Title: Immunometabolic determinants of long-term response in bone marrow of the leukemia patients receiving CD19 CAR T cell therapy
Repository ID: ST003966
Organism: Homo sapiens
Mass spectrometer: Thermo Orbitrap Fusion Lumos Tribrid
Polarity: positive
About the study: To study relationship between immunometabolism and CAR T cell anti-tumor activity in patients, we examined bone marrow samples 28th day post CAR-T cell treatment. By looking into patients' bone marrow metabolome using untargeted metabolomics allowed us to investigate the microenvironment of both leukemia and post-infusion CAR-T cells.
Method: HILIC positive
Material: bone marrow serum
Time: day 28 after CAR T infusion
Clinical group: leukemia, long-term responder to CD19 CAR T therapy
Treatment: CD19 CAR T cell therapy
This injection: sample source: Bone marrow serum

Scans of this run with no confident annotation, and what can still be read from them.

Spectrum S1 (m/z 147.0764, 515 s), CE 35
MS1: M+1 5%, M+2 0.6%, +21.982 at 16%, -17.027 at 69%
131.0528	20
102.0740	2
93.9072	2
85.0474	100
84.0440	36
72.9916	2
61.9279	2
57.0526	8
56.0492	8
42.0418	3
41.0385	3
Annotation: The ion is C5H11N2O3+. Some main peaks are unassigned, so the spectrum may be mixed.

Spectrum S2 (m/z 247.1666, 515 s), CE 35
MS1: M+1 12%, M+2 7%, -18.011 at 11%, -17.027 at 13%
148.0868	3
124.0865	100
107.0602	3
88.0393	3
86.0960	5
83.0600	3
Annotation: Ion formula probably C12H19N6+. Estimated probability 0.74.
Fragment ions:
- 86.0960 = C5H12N+
- 124.0865 = C6H10N3+

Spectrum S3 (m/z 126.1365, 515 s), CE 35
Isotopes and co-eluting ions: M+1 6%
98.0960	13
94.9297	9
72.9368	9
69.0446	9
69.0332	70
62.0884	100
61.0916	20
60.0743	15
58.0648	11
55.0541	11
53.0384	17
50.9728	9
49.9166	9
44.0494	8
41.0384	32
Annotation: Formula: undetermined. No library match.

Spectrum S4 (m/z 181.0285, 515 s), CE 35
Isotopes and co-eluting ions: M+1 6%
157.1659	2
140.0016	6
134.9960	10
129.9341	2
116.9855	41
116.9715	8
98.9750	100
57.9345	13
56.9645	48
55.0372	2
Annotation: Reads as inorganic or metal-containing ion. Estimated probability 0.80.

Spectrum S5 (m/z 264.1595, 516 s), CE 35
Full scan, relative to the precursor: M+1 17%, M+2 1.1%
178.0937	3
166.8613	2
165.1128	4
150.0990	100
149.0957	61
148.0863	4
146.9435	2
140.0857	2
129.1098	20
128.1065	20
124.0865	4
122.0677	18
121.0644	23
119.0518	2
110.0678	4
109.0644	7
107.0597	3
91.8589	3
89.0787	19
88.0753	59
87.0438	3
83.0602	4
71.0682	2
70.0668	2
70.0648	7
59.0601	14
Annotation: C15H22NO3+; most likely C15H21NO3 as [M+H]+. No structure assigned. Some main peaks are unassigned, so the spectrum may be mixed.

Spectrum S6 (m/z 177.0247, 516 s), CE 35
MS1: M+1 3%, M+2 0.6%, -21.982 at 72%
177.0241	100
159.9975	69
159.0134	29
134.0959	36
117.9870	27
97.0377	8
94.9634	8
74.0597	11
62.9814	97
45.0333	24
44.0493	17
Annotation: Neutral losses: NH3 to 159.9975, H2O to 159.0134. Formula: undetermined. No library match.

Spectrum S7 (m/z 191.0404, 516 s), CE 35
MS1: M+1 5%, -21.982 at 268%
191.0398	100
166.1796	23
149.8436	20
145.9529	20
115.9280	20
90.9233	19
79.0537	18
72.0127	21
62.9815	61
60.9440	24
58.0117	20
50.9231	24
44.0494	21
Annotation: Reads as inorganic or metal-containing ion. Estimated probability 0.65.

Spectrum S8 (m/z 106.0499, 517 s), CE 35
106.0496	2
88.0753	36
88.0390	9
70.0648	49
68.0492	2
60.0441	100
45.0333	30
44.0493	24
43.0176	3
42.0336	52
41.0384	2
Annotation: [M+H]+ of C3H7NO3, probably SERINE, NC(CO)C(=O)O. Estimated probability 0.88. The spectrum may be mixed.
Fragment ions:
- 42.0336 = C2H4N+ loss of CH2O2 + H2O
- 44.0493 = C2H6N+ loss of CH2O3
- 45.0333 = C2H5O+ loss of CH3NO2
- 60.0441 = C2H6NO+ loss of CH2O2
- 88.0390 = C3H6NO2+ loss of H2O
- 106.0496 = precursor
Structure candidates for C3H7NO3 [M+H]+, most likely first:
- SERINE, NC(CO)C(=O)O 88%
- not listed 12%

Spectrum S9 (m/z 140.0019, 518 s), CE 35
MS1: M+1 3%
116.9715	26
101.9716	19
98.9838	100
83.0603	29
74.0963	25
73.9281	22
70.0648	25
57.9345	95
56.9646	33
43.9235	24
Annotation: Reads as inorganic or metal-containing ion. Estimated probability 0.80.

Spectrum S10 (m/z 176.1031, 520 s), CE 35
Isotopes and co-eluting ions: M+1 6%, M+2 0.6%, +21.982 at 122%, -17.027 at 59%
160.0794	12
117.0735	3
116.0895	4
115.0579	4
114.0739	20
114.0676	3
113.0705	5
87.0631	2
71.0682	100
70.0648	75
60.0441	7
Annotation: [M+H]+ of C6H13N3O3, probably Citrulline, NC(=O)NCCCC(N)C(=O)O. Some main peaks are unassigned, so the spectrum may be mixed.

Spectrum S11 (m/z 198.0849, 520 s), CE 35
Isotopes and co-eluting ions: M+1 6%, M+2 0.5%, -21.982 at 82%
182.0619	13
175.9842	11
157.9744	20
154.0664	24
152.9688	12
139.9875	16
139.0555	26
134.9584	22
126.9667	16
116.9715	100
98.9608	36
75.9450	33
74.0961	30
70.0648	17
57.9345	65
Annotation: The ion is C6H13N3NaO3+. A better scan would help confirm this. Some main peaks are unassigned, so the spectrum may be mixed.

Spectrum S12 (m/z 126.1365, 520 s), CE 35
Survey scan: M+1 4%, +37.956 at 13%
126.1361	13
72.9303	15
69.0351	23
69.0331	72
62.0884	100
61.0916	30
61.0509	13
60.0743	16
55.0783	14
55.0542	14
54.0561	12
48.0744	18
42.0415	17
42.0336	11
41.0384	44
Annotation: Formula: undetermined. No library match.

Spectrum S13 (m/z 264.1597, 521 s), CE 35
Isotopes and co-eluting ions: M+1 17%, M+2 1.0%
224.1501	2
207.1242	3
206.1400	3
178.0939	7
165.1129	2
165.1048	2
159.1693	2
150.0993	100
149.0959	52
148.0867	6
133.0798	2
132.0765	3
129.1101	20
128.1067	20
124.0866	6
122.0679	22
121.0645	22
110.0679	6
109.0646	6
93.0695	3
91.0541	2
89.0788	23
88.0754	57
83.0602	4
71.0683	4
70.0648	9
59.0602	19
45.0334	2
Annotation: C15H22NO3+; most likely C15H21NO3 as [M+H]+. No structure assigned. Some main peaks are unassigned, so the spectrum may be mixed.

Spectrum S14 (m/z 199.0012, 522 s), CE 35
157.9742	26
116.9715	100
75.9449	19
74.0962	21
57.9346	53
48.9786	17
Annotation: Reads as inorganic or metal-containing ion. Estimated probability 0.80. The spectrum may be mixed.

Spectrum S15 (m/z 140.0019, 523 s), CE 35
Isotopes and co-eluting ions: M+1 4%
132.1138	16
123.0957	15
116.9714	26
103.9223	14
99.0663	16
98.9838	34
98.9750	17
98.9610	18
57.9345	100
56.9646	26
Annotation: Reads as inorganic or metal-containing ion. Estimated probability 0.80.
